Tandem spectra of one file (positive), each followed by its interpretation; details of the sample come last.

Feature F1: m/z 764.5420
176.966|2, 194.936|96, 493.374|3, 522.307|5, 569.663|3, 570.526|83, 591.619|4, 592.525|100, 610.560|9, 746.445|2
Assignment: Ion formula probably C40H79NO10P+. This scan alone may not settle the call. It comes off at 966 s.

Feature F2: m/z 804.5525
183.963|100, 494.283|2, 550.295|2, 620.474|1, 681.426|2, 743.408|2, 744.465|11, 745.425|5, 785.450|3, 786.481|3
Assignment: Ion formula probably C46H79NO8P+. This scan alone may not settle the call. It comes off at 975 s.

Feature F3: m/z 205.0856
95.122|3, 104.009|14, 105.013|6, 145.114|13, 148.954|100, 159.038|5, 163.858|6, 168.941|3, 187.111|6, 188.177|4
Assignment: Ion formula probably C12H13O3+. This scan alone may not settle the call. Some main peaks are unassigned, so the spectrum may be mixed. It comes off at 967 s.

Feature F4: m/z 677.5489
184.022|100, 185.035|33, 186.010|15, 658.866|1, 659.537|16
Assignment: Ion formula probably C37H76N2O6P+. What was isolated is the M+2 isotope of that ion. It comes off at 963 s.

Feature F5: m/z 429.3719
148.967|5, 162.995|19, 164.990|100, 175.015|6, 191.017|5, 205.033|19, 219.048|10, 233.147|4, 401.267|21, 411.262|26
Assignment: The ion is C29H49O2+. This scan alone may not settle the call. Some main peaks are unassigned, so the spectrum may be mixed. It comes off at 950 s.

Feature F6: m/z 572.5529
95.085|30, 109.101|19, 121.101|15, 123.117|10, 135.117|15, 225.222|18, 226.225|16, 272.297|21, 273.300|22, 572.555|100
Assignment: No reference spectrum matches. No confident formula. By mass alone: 135.117 C10H15+, 123.117 C9H15+, 121.101 C9H13+, 109.101 C8H13+, 95.085 C7H11+. It comes off at 963 s.

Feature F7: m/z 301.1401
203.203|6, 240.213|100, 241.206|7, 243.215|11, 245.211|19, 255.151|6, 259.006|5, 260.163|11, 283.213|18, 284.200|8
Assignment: Ion formula probably C16H22NaO4+. This scan alone may not settle the call. Some main peaks are unassigned, so the spectrum may be mixed. It comes off at 954 s.

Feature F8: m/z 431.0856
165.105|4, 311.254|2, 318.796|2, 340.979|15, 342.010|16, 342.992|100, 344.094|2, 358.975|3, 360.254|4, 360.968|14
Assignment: Likely inorganic or metal-containing ion. This scan alone may not settle the call. (p = 0.78). It comes off at 976 s.

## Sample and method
Mass spectrometer: LTQ Velos ETD
Study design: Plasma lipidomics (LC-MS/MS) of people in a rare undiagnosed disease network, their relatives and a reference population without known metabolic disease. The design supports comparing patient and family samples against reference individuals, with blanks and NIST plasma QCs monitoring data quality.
Method: LC-MS/MS lipidomics positive mode
Run type: pooled QC
Title: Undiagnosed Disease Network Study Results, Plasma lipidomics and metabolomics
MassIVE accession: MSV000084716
